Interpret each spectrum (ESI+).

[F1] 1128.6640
# strong
144.1019 [C7H14NO2+] / 172.1330 [C9H18NO2+]
# weak
83.0492 [C5H7O+] / 98.0599 / 126.0913 / 126.1275 / 154.1223 [C9H16NO+]
Call: Likely formula C54H90N6O18 ([M+NH4]+, ion C54H94N7O18+). (p = 0.79).
Structure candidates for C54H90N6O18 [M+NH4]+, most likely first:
valinomycin, CC1OC(=O)C(C(C)C)N=C(O)C(C(C)C)OC(=O)C(C(C)C)N=C(O)C(C)OC(=O)C(C(C)C)N=C(O)C(C(C)C)OC(=O)C(C(C)C)N=C(O)C(C)OC(=O)C(C(C)C)N=C(O)C(C(C)C)OC(=O)C(C(C)C)N=C1O, p=0.39
CC1NC(=O)C(C(C)C)OC(=O)C(C(C)C)NC(=O)C(C(C)C)OC(=O)C(C)NC(=O)C(C(C)C)OC(=O)C(C(C)C)NC(=O)C(C(C)C)OC(=O)C(C)NC(=O)C(C(C)C)OC(=O)C(C(C)C)NC(=O)C(C(C)C)OC1=O (in silico), p=0.11
not listed, p=0.50

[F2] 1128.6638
# strong
172.1327 [C9H18NO2+] / 343.2222 [C17H31N2O5+] / 371.2157
# medium
144.1019 [C7H14NO2+] / 172.0969 [C8H14NO3+] / 200.1280 [C10H18NO3+] / 272.1494 [C13H22NO5+] / 514.3120
# weak
182.1178 [C10H16NO2+] / 304.2312 / 304.2736 / 325.2142 [C18H25N6+] / 542.3428 / 713.4327
Call: Likely valinomycin, CC1OC(=O)C(C(C)C)N=C(O)C(C(C)C)OC(=O)C(C(C)C)N=C(O)C(C)OC(=O)C(C(C)C)N=C(O)C(C(C)C)OC(=O)C(C(C)C)N=C(O)C(C)OC(=O)C(C(C)C)N=C(O)C(C(C)C)OC(=O)C(C(C)C)N=C1O (C54H90N6O18, [M+NH4]+). Likely class: Peptidomimetics. (p = 0.88).
Structure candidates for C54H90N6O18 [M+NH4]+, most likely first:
valinomycin, CC1OC(=O)C(C(C)C)N=C(O)C(C(C)C)OC(=O)C(C(C)C)N=C(O)C(C)OC(=O)C(C(C)C)N=C(O)C(C(C)C)OC(=O)C(C(C)C)N=C(O)C(C)OC(=O)C(C(C)C)N=C(O)C(C(C)C)OC(=O)C(C(C)C)N=C1O, p=0.88
not listed, p=0.12

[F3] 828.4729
# strong
109.0648 [C7H9O+]
# medium
83.0490 [C5H7O+] / 85.0648 [C5H9O+ (piece *C(=O)CC(C)C)] / 88.0758 [C4H10NO+] / 174.1126 [C8H16NO3+]
# weak
81.0700 / 98.0964 [C6H12N+] / 116.0707 [C5H10NO2+]
Call: Likely josamycin, COC1C(OC(C)=O)CC(=O)OC(C)CC=CC=CC(O)C(C)CC(CC=O)C1OC1OC(C)C(OC2CC(C)(O)C(OC(=O)CC(C)C)C(C)O2)C(N(C)C)C1O (C42H69NO15, [M+H]+). (p = 0.73).
Structure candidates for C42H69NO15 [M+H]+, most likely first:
josamycin, COC1C(OC(C)=O)CC(=O)OC(C)CC=CC=CC(O)C(C)CC(CC=O)C1OC1OC(C)C(OC2CC(C)(O)C(OC(=O)CC(C)C)C(C)O2)C(N(C)C)C1O, p=0.73
COC1C(OC(C)=O)CC(=O)OC(C)CC(O)C=CC=CC(C)CC(CC=O)C1OC1OC(C)C(OC2CC(C)(O)C(OC(=O)CC(C)C)C(C)O2)C(N(C)C)C1O, p=0.03
not listed, p=0.24

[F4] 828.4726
# strong
83.0492 [C5H7O+] / 109.0648 [C7H9O+]
# medium
85.0647 [C5H9O+ (piece *C(=O)CC(C)C)] / 88.0758 [C4H10NO+] / 174.1126 [C8H16NO3+]
# weak
79.0542 [C6H7+] / 81.0699 [C6H9+] / 98.0965 [C6H12N+] / 116.0708 [C5H10NO2+]
Call: Likely josamycin, COC1C(OC(C)=O)CC(=O)OC(C)CC=CC=CC(O)C(C)CC(CC=O)C1OC1OC(C)C(OC2CC(C)(O)C(OC(=O)CC(C)C)C(C)O2)C(N(C)C)C1O (C42H69NO15, [M+H]+). Likely class: Carboxylic acids and derivatives. (p = 0.74).
Structure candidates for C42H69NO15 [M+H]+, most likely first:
josamycin, COC1C(OC(C)=O)CC(=O)OC(C)CC=CC=CC(O)C(C)CC(CC=O)C1OC1OC(C)C(OC2CC(C)(O)C(OC(=O)CC(C)C)C(C)O2)C(N(C)C)C1O, p=0.74
COC1C(OC(C)=O)CC(=O)OC(C)CC(O)C=CC=CC(C)CC(CC=O)C1OC1OC(C)C(OC2CC(C)(O)C(OC(=O)CC(C)C)C(C)O2)C(N(C)C)C1O, p=0.03
not listed, p=0.23

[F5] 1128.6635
# strong
144.1019 [C7H14NO2+] / 172.1332 [C9H18NO2+]
# weak
83.0495 [C5H7O+] / 126.0910 [C7H12NO+] / 126.1274 [C8H16N+] / 154.1232 [C9H16NO+] / 156.0934 / 221.1104 / 535.6165
Call: Likely formula C54H90N6O18 ([M+NH4]+, ion C54H94N7O18+). (p = 0.78).
Structure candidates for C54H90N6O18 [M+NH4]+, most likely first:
valinomycin, CC1OC(=O)C(C(C)C)N=C(O)C(C(C)C)OC(=O)C(C(C)C)N=C(O)C(C)OC(=O)C(C(C)C)N=C(O)C(C(C)C)OC(=O)C(C(C)C)N=C(O)C(C)OC(=O)C(C(C)C)N=C(O)C(C(C)C)OC(=O)C(C(C)C)N=C1O, p=0.39
CC1NC(=O)C(C(C)C)OC(=O)C(C(C)C)NC(=O)C(C(C)C)OC(=O)C(C)NC(=O)C(C(C)C)OC(=O)C(C(C)C)NC(=O)C(C(C)C)OC(=O)C(C)NC(=O)C(C(C)C)OC(=O)C(C(C)C)NC(=O)C(C(C)C)OC1=O (in silico), p=0.11
not listed, p=0.50

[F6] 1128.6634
# strong
144.1019 [C7H14NO2+] / 172.0969 [C8H14NO3+] / 172.1330 [C9H18NO2+] / 200.1278 [C10H18NO3+] / 343.2221 [C17H31N2O5+]
# medium
154.1227 [C9H16NO+] / 182.1172 [C10H16NO2+] / 272.1485 [C13H22NO5+]
# weak
126.1274 / 243.1702 / 325.2097
Call: Likely valinomycin, CC1OC(=O)C(C(C)C)N=C(O)C(C(C)C)OC(=O)C(C(C)C)N=C(O)C(C)OC(=O)C(C(C)C)N=C(O)C(C(C)C)OC(=O)C(C(C)C)N=C(O)C(C)OC(=O)C(C(C)C)N=C(O)C(C(C)C)OC(=O)C(C(C)C)N=C1O (C54H90N6O18, [M+NH4]+). (p = 0.86).
Structure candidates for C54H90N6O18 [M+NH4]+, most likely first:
valinomycin, CC1OC(=O)C(C(C)C)N=C(O)C(C(C)C)OC(=O)C(C(C)C)N=C(O)C(C)OC(=O)C(C(C)C)N=C(O)C(C(C)C)OC(=O)C(C(C)C)N=C(O)C(C)OC(=O)C(C(C)C)N=C(O)C(C(C)C)OC(=O)C(C(C)C)N=C1O, p=0.86
not listed, p=0.14

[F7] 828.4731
# strong
109.0648 [C7H9O+] / 174.1124 [C8H16NO3+]
# medium
83.0494 [C5H7O+] / 85.0647 [C5H9O+ (piece *C(=O)CC(C)C)]
# weak
88.0758 [C4H10NO+] / 116.0705 / 156.1020 [C8H14NO2+]
Call: Likely josamycin, COC1C(OC(C)=O)CC(=O)OC(C)CC=CC=CC(O)C(C)CC(CC=O)C1OC1OC(C)C(OC2CC(C)(O)C(OC(=O)CC(C)C)C(C)O2)C(N(C)C)C1O (C42H69NO15, [M+H]+). (p = 0.73).
Structure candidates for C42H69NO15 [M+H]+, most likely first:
josamycin, COC1C(OC(C)=O)CC(=O)OC(C)CC=CC=CC(O)C(C)CC(CC=O)C1OC1OC(C)C(OC2CC(C)(O)C(OC(=O)CC(C)C)C(C)O2)C(N(C)C)C1O, p=0.73
COC1C(OC(C)=O)CC(=O)OC(C)CC(O)C=CC=CC(C)CC(CC=O)C1OC1OC(C)C(OC2CC(C)(O)C(OC(=O)CC(C)C)C(C)O2)C(N(C)C)C1O, p=0.03
not listed, p=0.24

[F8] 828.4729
# strong
109.0647 [C7H9O+]
# medium
83.0491 [C5H7O+] / 174.1124 [C8H16NO3+]
# weak
85.0646 [C5H9O+ (piece *C(=O)CC(C)C)] / 88.0756 / 98.0965 / 116.0703 / 156.1013 [C8H14NO2+] / 304.2581
Call: Likely josamycin, COC1C(OC(C)=O)CC(=O)OC(C)CC=CC=CC(O)C(C)CC(CC=O)C1OC1OC(C)C(OC2CC(C)(O)C(OC(=O)CC(C)C)C(C)O2)C(N(C)C)C1O (C42H69NO15, [M+H]+). (p = 0.73).
Structure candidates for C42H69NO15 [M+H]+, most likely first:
josamycin, COC1C(OC(C)=O)CC(=O)OC(C)CC=CC=CC(O)C(C)CC(CC=O)C1OC1OC(C)C(OC2CC(C)(O)C(OC(=O)CC(C)C)C(C)O2)C(N(C)C)C1O, p=0.73
COC1C(OC(C)=O)CC(=O)OC(C)CC(O)C=CC=CC(C)CC(CC=O)C1OC1OC(C)C(OC2CC(C)(O)C(OC(=O)CC(C)C)C(C)O2)C(N(C)C)C1O, p=0.03
not listed, p=0.24

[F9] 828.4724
# strong
109.0647 [C7H9O+]
# medium
79.0543 [C6H7+] / 81.0701 [C6H9+] / 83.0491 [C5H7O+] / 88.0756 [C4H10NO+]
# weak
58.0655 [C3H8N+] / 81.0335 [C5H5O+] / 85.0650 [C5H9O+] / 221.1012 [C9H17O6+] / 282.2780 / 395.0604 [C17H15O11+] / 456.6565 / 550.4797 / 656.7210
Call: Tentatively josamycin, COC1C(OC(C)=O)CC(=O)OC(C)CC=CC=CC(O)C(C)CC(CC=O)C1OC1OC(C)C(OC2CC(C)(O)C(OC(=O)CC(C)C)C(C)O2)C(N(C)C)C1O (C42H69NO15, [M+H]+). Likely class: Carboxylic acids and derivatives. (p = 0.63).
Structure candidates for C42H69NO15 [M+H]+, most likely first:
josamycin, COC1C(OC(C)=O)CC(=O)OC(C)CC=CC=CC(O)C(C)CC(CC=O)C1OC1OC(C)C(OC2CC(C)(O)C(OC(=O)CC(C)C)C(C)O2)C(N(C)C)C1O, p=0.63
COC1C(OC(C)=O)CC(=O)OC(C)CC(O)C=CC=CC(C)CC(CC=O)C1OC1OC(C)C(OC2CC(C)(O)C(OC(=O)CC(C)C)C(C)O2)C(N(C)C)C1O, p=0.08
COC1C(O)CC(=O)OC(C)CC=CC=CC(OC(C)=O)C(C)CC(CC=O)C1OC1OC(C)C(OC2CC(C)(O)C(OC(=O)CC(C)C)C(C)O2)C(N(C)C)C1O, p=0.04
CCC(=O)OC1CC(=O)OC(C)CC=CC=CC(O)C(C)CC(CC=O)C(OC2OC(C)C(OC3CC(C)(OC)C(OC(=O)CC)C(C)O3)C(N(C)C)C2O)C1OC, p=0.04
not listed, p=0.21

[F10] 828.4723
# strong
109.0647 [C7H9O+] / 174.1120 [C8H16NO3+]
# medium
83.0491 [C5H7O+]
# weak
85.0647 [C5H9O+ (piece *C(=O)CC(C)C)] / 88.0753 / 116.0706 / 156.1019 / 304.2406
Call: Likely josamycin, COC1C(OC(C)=O)CC(=O)OC(C)CC=CC=CC(O)C(C)CC(CC=O)C1OC1OC(C)C(OC2CC(C)(O)C(OC(=O)CC(C)C)C(C)O2)C(N(C)C)C1O (C42H69NO15, [M+H]+). (p = 0.73).
Structure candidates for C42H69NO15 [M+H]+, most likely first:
josamycin, COC1C(OC(C)=O)CC(=O)OC(C)CC=CC=CC(O)C(C)CC(CC=O)C1OC1OC(C)C(OC2CC(C)(O)C(OC(=O)CC(C)C)C(C)O2)C(N(C)C)C1O, p=0.73
COC1C(OC(C)=O)CC(=O)OC(C)CC(O)C=CC=CC(C)CC(CC=O)C1OC1OC(C)C(OC2CC(C)(O)C(OC(=O)CC(C)C)C(C)O2)C(N(C)C)C1O, p=0.03
not listed, p=0.24

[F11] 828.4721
# strong
109.0648 [C7H9O+]
# medium
83.0492 [C5H7O+] / 174.1122 [C8H16NO3+]
# weak
85.0647 [C5H9O+ (piece *C(=O)CC(C)C)] / 88.0758 / 156.1015 [C8H14NO2+] / 160.0970 [C7H14NO3+]
Call: Likely josamycin, COC1C(OC(C)=O)CC(=O)OC(C)CC=CC=CC(O)C(C)CC(CC=O)C1OC1OC(C)C(OC2CC(C)(O)C(OC(=O)CC(C)C)C(C)O2)C(N(C)C)C1O (C42H69NO15, [M+H]+). Likely class: Carboxylic acids and derivatives. (p = 0.73).
Structure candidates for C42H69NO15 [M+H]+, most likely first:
josamycin, COC1C(OC(C)=O)CC(=O)OC(C)CC=CC=CC(O)C(C)CC(CC=O)C1OC1OC(C)C(OC2CC(C)(O)C(OC(=O)CC(C)C)C(C)O2)C(N(C)C)C1O, p=0.73
COC1C(OC(C)=O)CC(=O)OC(C)CC(O)C=CC=CC(C)CC(CC=O)C1OC1OC(C)C(OC2CC(C)(O)C(OC(=O)CC(C)C)C(C)O2)C(N(C)C)C1O, p=0.03
not listed, p=0.24

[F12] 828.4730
# strong
83.0492 [C5H7O+] / 88.0758 [C4H10NO+] / 109.0648 [C7H9O+]
# medium
79.0543 [C6H7+] / 81.0700 [C6H9+] / 221.1011 [C9H17O6+]
# weak
136.9924 / 265.8634
Call: Tentatively josamycin, COC1C(OC(C)=O)CC(=O)OC(C)CC=CC=CC(O)C(C)CC(CC=O)C1OC1OC(C)C(OC2CC(C)(O)C(OC(=O)CC(C)C)C(C)O2)C(N(C)C)C1O (C42H69NO15, [M+H]+). (p = 0.63).
Structure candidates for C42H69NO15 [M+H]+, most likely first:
josamycin, COC1C(OC(C)=O)CC(=O)OC(C)CC=CC=CC(O)C(C)CC(CC=O)C1OC1OC(C)C(OC2CC(C)(O)C(OC(=O)CC(C)C)C(C)O2)C(N(C)C)C1O, p=0.63
COC1C(OC(C)=O)CC(=O)OC(C)CC(O)C=CC=CC(C)CC(CC=O)C1OC1OC(C)C(OC2CC(C)(O)C(OC(=O)CC(C)C)C(C)O2)C(N(C)C)C1O, p=0.08
COC1C(O)CC(=O)OC(C)CC=CC=CC(OC(C)=O)C(C)CC(CC=O)C1OC1OC(C)C(OC2CC(C)(O)C(OC(=O)CC(C)C)C(C)O2)C(N(C)C)C1O, p=0.04
CCC(=O)OC1CC(=O)OC(C)CC=CC=CC(O)C(C)CC(CC=O)C(OC2OC(C)C(OC3CC(C)(OC)C(OC(=O)CC)C(C)O3)C(N(C)C)C2O)C1OC, p=0.04
not listed, p=0.21

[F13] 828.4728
# strong
83.0489 [C5H7O+] / 109.0648 [C7H9O+]
# medium
81.0697 [C6H9+] / 88.0754 [C4H10NO+] / 124.0107 / 221.0924 / 604.3467 [C33H50NO9+] / 664.6147
Call: Tentatively josamycin, COC1C(OC(C)=O)CC(=O)OC(C)CC=CC=CC(O)C(C)CC(CC=O)C1OC1OC(C)C(OC2CC(C)(O)C(OC(=O)CC(C)C)C(C)O2)C(N(C)C)C1O (C42H69NO15, [M+H]+). (p = 0.62).
Structure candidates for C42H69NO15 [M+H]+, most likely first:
josamycin, COC1C(OC(C)=O)CC(=O)OC(C)CC=CC=CC(O)C(C)CC(CC=O)C1OC1OC(C)C(OC2CC(C)(O)C(OC(=O)CC(C)C)C(C)O2)C(N(C)C)C1O, p=0.62
COC1C(OC(C)=O)CC(=O)OC(C)CC(O)C=CC=CC(C)CC(CC=O)C1OC1OC(C)C(OC2CC(C)(O)C(OC(=O)CC(C)C)C(C)O2)C(N(C)C)C1O, p=0.08
COC1C(O)CC(=O)OC(C)CC=CC=CC(OC(C)=O)C(C)CC(CC=O)C1OC1OC(C)C(OC2CC(C)(O)C(OC(=O)CC(C)C)C(C)O2)C(N(C)C)C1O, p=0.04
CCC(=O)OC1CC(=O)OC(C)CC=CC=CC(O)C(C)CC(CC=O)C(OC2OC(C)C(OC3CC(C)(OC)C(OC(=O)CC)C(C)O3)C(N(C)C)C2O)C1OC, p=0.04
not listed, p=0.22

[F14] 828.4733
# strong
83.0491 [C5H7O+] / 109.0647 [C7H9O+]
# medium
85.0647 [C5H9O+ (piece *C(=O)CC(C)C)] / 88.0754 [C4H10NO+]
# weak
81.0698 [C6H9+] / 98.0963 [C6H12N+] / 116.0703 [C5H10NO2+] / 174.1122 [C8H16NO3+]
Call: Likely josamycin, COC1C(OC(C)=O)CC(=O)OC(C)CC=CC=CC(O)C(C)CC(CC=O)C1OC1OC(C)C(OC2CC(C)(O)C(OC(=O)CC(C)C)C(C)O2)C(N(C)C)C1O (C42H69NO15, [M+H]+). (p = 0.73).
Structure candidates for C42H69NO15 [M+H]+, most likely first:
josamycin, COC1C(OC(C)=O)CC(=O)OC(C)CC=CC=CC(O)C(C)CC(CC=O)C1OC1OC(C)C(OC2CC(C)(O)C(OC(=O)CC(C)C)C(C)O2)C(N(C)C)C1O, p=0.73
COC1C(OC(C)=O)CC(=O)OC(C)CC(O)C=CC=CC(C)CC(CC=O)C1OC1OC(C)C(OC2CC(C)(O)C(OC(=O)CC(C)C)C(C)O2)C(N(C)C)C1O, p=0.03
not listed, p=0.24

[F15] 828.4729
# strong
109.0647 [C7H9O+] / 174.1123 [C8H16NO3+]
# medium
83.0492 [C5H7O+] / 85.0646 [C5H9O+ (piece *C(=O)CC(C)C)]
# weak
88.0755 [C4H10NO+] / 98.0962 [C6H12N+] / 116.0706
Call: Likely josamycin, COC1C(OC(C)=O)CC(=O)OC(C)CC=CC=CC(O)C(C)CC(CC=O)C1OC1OC(C)C(OC2CC(C)(O)C(OC(=O)CC(C)C)C(C)O2)C(N(C)C)C1O (C42H69NO15, [M+H]+). Likely class: Carboxylic acids and derivatives. (p = 0.74).
Structure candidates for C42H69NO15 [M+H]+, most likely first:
josamycin, COC1C(OC(C)=O)CC(=O)OC(C)CC=CC=CC(O)C(C)CC(CC=O)C1OC1OC(C)C(OC2CC(C)(O)C(OC(=O)CC(C)C)C(C)O2)C(N(C)C)C1O, p=0.74
COC1C(OC(C)=O)CC(=O)OC(C)CC(O)C=CC=CC(C)CC(CC=O)C1OC1OC(C)C(OC2CC(C)(O)C(OC(=O)CC(C)C)C(C)O2)C(N(C)C)C1O, p=0.03
not listed, p=0.23

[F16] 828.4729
# strong
109.0648 [C7H9O+]
# medium
83.0491 [C5H7O+] / 85.0647 [C5H9O+ (piece *C(=O)CC(C)C)] / 174.1123 [C8H16NO3+]
# weak
58.0653 / 81.0698 [C6H9+] / 88.0757 [C4H10NO+] / 98.0959 [C6H12N+] / 116.0705
Call: Likely josamycin, COC1C(OC(C)=O)CC(=O)OC(C)CC=CC=CC(O)C(C)CC(CC=O)C1OC1OC(C)C(OC2CC(C)(O)C(OC(=O)CC(C)C)C(C)O2)C(N(C)C)C1O (C42H69NO15, [M+H]+). (p = 0.73).
Structure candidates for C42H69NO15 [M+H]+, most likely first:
josamycin, COC1C(OC(C)=O)CC(=O)OC(C)CC=CC=CC(O)C(C)CC(CC=O)C1OC1OC(C)C(OC2CC(C)(O)C(OC(=O)CC(C)C)C(C)O2)C(N(C)C)C1O, p=0.73
COC1C(OC(C)=O)CC(=O)OC(C)CC(O)C=CC=CC(C)CC(CC=O)C1OC1OC(C)C(OC2CC(C)(O)C(OC(=O)CC(C)C)C(C)O2)C(N(C)C)C1O, p=0.03
not listed, p=0.24

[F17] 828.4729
# strong
83.0492 [C5H7O+] / 109.0647 [C7H9O+]
# medium
79.0543 [C6H7+] / 81.0699 [C6H9+] / 88.0758 [C4H10NO+]
# weak
58.0657 [C3H8N+] / 73.0522 / 81.0336 [C5H5O+] / 85.0649 [C5H9O+] / 208.2068 [C14H26N+] / 221.1206 / 317.1295 / 449.2776 / 725.6027
Call: Tentatively josamycin, COC1C(OC(C)=O)CC(=O)OC(C)CC=CC=CC(O)C(C)CC(CC=O)C1OC1OC(C)C(OC2CC(C)(O)C(OC(=O)CC(C)C)C(C)O2)C(N(C)C)C1O (C42H69NO15, [M+H]+). (p = 0.64).
Structure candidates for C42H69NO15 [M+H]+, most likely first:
josamycin, COC1C(OC(C)=O)CC(=O)OC(C)CC=CC=CC(O)C(C)CC(CC=O)C1OC1OC(C)C(OC2CC(C)(O)C(OC(=O)CC(C)C)C(C)O2)C(N(C)C)C1O, p=0.64
COC1C(OC(C)=O)CC(=O)OC(C)CC(O)C=CC=CC(C)CC(CC=O)C1OC1OC(C)C(OC2CC(C)(O)C(OC(=O)CC(C)C)C(C)O2)C(N(C)C)C1O, p=0.08
COC1C(O)CC(=O)OC(C)CC=CC=CC(OC(C)=O)C(C)CC(CC=O)C1OC1OC(C)C(OC2CC(C)(O)C(OC(=O)CC(C)C)C(C)O2)C(N(C)C)C1O, p=0.04
CCC(=O)OC1CC(=O)OC(C)CC=CC=CC(O)C(C)CC(CC=O)C(OC2OC(C)C(OC3CC(C)(OC)C(OC(=O)CC)C(C)O3)C(N(C)C)C2O)C1OC, p=0.04
not listed, p=0.20
